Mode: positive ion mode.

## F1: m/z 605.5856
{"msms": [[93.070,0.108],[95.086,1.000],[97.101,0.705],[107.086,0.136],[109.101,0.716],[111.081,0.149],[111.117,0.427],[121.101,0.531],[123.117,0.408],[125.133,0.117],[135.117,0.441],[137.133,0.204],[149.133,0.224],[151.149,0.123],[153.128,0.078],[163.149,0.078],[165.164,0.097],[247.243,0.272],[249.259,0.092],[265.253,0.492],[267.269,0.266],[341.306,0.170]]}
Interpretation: By mass alone: 165.164 C12H21+, 163.149 C12H19+, 153.128 C10H17O+, 151.149 C11H19+, 149.133 C11H17+, 137.133 C10H17+, 135.117 C10H15+, 125.133 C9H17+, 123.117 C9H15+, 121.101 C9H13+, 111.117 C8H15+, 111.081 C7H11O+, 109.101 C8H13+, 107.086 C8H11+, 97.101 C7H13+, 95.086 C7H11+, 93.070 C7H9+. Candidate ion formulas, none certain: C40H77O3+, score 0.45. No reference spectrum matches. Eluted at 22.9 min.

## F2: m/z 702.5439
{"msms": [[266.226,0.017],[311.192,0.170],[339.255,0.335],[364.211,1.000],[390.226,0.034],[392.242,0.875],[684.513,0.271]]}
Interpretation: The ion is C39H77NO7P+. This scan alone may not settle the call. Eluted at 22.4 min.

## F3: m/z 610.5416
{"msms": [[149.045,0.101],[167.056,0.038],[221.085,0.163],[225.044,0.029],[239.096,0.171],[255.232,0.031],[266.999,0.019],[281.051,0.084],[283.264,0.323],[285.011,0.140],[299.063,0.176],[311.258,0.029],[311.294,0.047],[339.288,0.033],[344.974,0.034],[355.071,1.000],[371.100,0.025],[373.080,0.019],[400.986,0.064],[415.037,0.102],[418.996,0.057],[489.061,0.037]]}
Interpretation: Reads as siloxane background ion. Eluted at 22.5 min.

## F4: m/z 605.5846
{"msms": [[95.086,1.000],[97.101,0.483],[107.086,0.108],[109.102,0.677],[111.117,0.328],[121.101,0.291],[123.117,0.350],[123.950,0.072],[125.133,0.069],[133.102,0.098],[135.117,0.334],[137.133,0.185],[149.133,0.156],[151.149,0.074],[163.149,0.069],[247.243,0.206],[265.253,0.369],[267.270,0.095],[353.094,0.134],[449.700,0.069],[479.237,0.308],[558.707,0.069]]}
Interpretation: By mass alone: 163.149 C12H19+, 151.149 C11H19+, 149.133 C11H17+, 137.133 C10H17+, 135.117 C10H15+, 133.102 C10H13+, 125.133 C9H17+, 123.117 C9H15+, 111.117 C8H15+, 109.102 C8H13+, 107.086 C8H11+, 97.101 C7H13+, 95.086 C7H11+. Formula: undetermined. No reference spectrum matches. Eluted at 23.2 min.

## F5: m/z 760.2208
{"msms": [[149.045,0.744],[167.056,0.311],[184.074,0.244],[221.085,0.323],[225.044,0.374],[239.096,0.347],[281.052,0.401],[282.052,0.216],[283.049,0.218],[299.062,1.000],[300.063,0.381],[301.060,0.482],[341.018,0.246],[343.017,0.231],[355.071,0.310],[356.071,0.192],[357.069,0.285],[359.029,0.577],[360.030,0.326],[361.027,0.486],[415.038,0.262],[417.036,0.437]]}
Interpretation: By mass alone: 149.045 C5H9O5+. Formula: undetermined. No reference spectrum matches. Eluted at 23.0 min.

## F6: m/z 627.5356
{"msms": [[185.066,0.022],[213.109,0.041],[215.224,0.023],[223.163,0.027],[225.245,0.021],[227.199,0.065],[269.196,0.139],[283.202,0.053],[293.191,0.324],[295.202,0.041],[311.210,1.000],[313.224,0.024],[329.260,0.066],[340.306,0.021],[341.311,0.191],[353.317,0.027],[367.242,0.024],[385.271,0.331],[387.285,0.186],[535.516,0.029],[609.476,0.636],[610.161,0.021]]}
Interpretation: The ion is C41H71O4+. This scan alone may not settle the call. Some main peaks are unassigned, so the spectrum may be mixed. Eluted at 23.2 min.

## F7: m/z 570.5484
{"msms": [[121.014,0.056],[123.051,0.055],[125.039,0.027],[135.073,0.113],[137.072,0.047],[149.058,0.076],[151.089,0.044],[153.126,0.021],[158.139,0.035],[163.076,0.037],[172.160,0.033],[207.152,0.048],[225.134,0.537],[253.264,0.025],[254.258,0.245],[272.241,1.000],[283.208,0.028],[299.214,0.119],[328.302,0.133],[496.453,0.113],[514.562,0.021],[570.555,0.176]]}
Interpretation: Tentative composition C35H72NO4+. This scan alone may not settle the call. Some main peaks are unassigned, so the spectrum may be mixed. Eluted at 22.9 min.

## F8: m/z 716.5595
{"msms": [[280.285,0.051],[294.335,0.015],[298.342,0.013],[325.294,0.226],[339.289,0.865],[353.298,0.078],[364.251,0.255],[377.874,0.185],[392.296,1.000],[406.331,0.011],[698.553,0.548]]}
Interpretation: The ion is C40H79NO7P+. Eluted at 22.8 min.

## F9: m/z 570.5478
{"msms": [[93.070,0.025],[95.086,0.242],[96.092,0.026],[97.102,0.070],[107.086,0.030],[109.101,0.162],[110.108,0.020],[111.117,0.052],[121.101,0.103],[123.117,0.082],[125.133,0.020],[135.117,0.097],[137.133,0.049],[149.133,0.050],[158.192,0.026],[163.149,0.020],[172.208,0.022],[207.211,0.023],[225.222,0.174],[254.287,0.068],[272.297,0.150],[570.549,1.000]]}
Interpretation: By mass alone: 163.149 C12H19+, 149.133 C11H17+, 137.133 C10H17+, 135.117 C10H15+, 125.133 C9H17+, 123.117 C9H15+, 121.101 C9H13+, 111.117 C8H15+, 109.101 C8H13+, 107.086 C8H11+, 97.102 C7H13+, 95.086 C7H11+, 93.070 C7H9+. Candidate ion formulas, none certain: C35H72NO4+, score 0.35. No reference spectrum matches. Eluted at 23.1 min.

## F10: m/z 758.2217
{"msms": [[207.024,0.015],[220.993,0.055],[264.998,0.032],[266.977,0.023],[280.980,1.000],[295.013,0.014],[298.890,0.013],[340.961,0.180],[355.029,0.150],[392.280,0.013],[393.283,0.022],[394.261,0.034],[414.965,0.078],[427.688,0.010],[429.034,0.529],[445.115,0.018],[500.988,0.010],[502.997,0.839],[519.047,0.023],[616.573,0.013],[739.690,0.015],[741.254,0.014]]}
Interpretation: Reads as siloxane background ion. This scan alone may not settle the call. Eluted at 23.1 min.

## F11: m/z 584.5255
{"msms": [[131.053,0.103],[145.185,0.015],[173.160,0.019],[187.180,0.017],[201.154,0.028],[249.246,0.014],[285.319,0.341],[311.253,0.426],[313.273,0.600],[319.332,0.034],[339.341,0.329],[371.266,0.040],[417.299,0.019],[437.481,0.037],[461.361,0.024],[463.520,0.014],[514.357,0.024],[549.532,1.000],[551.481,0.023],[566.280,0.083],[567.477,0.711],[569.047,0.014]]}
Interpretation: Tentative composition C35H70NO5+. Some main peaks are unassigned, so the spectrum may be mixed. Eluted at 22.4 min.

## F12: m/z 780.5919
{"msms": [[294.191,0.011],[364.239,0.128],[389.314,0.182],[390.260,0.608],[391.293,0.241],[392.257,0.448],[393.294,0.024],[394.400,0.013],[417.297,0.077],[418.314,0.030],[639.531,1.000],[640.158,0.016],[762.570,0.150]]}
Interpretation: Tentative composition C45H83NO7P+. Eluted at 22.9 min.

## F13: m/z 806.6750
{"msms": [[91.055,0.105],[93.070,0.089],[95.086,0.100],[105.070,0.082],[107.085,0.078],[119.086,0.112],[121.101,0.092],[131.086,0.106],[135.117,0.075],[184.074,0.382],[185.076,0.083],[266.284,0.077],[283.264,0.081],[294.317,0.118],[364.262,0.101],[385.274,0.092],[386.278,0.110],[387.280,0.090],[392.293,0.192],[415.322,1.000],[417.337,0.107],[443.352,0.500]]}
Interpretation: By mass alone: 135.117 C10H15+, 131.086 C10H11+, 121.101 C9H13+, 119.086 C9H11+, 107.085 C8H11+, 105.070 C8H9+, 95.086 C7H11+, 93.070 C7H9+, 91.055 C7H7+. Formula: undetermined. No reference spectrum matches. Eluted at 23.1 min.

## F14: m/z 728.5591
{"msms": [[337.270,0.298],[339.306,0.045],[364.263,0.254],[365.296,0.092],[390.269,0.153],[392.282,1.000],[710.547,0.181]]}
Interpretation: Tentative composition C41H79NO7P+. Eluted at 22.5 min.

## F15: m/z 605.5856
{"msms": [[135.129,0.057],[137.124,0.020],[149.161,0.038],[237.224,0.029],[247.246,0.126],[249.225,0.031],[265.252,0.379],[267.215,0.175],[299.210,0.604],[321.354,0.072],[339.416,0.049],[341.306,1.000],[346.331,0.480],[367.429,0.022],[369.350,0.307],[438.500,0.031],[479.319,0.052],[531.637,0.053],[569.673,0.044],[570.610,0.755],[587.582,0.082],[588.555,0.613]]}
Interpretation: Reads as inorganic or metal-containing ion. This scan alone may not settle the call. Eluted at 22.9 min.

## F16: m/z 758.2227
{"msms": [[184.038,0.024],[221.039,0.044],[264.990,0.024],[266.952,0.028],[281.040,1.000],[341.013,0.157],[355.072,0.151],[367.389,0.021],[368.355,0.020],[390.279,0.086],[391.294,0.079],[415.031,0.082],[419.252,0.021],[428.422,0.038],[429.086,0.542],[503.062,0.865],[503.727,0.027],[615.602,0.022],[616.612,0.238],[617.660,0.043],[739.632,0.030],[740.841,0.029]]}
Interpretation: Reads as siloxane background ion. This scan alone may not settle the call. Eluted at 23.3 min.

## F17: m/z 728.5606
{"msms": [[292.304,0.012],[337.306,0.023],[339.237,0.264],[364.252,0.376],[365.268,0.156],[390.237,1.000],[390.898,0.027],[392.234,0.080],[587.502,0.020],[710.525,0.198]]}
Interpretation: Tentative composition C41H79NO7P+. Eluted at 22.4 min.

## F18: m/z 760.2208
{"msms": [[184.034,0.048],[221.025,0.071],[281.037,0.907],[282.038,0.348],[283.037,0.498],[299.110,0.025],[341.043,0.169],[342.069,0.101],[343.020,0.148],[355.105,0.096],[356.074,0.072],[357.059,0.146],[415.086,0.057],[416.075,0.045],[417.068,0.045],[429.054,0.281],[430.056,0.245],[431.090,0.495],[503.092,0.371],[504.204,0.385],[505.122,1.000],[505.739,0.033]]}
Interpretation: Reads as siloxane background ion. This scan alone may not settle the call. Eluted at 23.0 min.

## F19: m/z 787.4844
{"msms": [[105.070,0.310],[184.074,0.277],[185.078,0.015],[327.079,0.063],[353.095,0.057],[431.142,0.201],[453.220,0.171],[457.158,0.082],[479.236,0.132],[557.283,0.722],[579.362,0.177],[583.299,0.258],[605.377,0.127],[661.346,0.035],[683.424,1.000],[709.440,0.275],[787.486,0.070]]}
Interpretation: Neutral losses: C6H6 to 709.440. By mass alone: 105.070 C8H9+. Formula: undetermined. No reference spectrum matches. Eluted at 23.1 min.

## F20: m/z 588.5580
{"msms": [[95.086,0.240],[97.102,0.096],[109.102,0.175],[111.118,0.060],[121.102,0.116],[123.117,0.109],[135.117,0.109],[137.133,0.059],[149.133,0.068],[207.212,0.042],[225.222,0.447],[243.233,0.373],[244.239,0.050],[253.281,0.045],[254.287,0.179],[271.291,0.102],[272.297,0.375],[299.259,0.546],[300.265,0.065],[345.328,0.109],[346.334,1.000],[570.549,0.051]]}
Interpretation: By mass alone: 149.133 C11H17+, 137.133 C10H17+, 135.117 C10H15+, 123.117 C9H15+, 121.102 C9H13+, 111.118 C8H15+, 109.102 C8H13+, 97.102 C7H13+, 95.086 C7H11+. Formula: undetermined. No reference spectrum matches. Eluted at 23.0 min.

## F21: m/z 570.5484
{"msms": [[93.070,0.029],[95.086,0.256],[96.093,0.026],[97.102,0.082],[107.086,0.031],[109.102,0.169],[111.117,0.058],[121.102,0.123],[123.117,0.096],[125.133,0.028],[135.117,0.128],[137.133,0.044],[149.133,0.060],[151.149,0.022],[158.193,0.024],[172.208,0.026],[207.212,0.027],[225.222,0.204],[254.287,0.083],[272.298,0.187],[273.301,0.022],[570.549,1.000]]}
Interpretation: Tentative composition C35H72NO4+. This scan alone may not settle the call. Eluted at 22.9 min.
Annotated peaks: 570.549 C35H72NO4+ precursor; 225.222 C15H29O+; 207.212 C15H27+; 151.149 C11H19+; 149.133 C11H17+; 137.133 C10H17+; 135.117 C10H15+; 125.133 C9H17+; 123.117 C9H15+; 121.102 C9H13+; 111.117 C8H15+; 109.102 C8H13+; 107.086 C8H11+; 97.102 C7H13+; 95.086 C7H11+; 93.070 C7H9+

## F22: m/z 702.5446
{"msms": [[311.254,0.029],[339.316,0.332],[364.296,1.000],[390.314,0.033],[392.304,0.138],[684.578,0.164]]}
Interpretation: Tentative composition C39H77NO7P+. This scan alone may not settle the call. Eluted at 22.2 min.

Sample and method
Source: Homo sapiens
Instrument: LTQ Orbitrap Velos
Sample metadata: material: cells; treatment: mock infection; strain: HEK293T-ACE2
Dataset: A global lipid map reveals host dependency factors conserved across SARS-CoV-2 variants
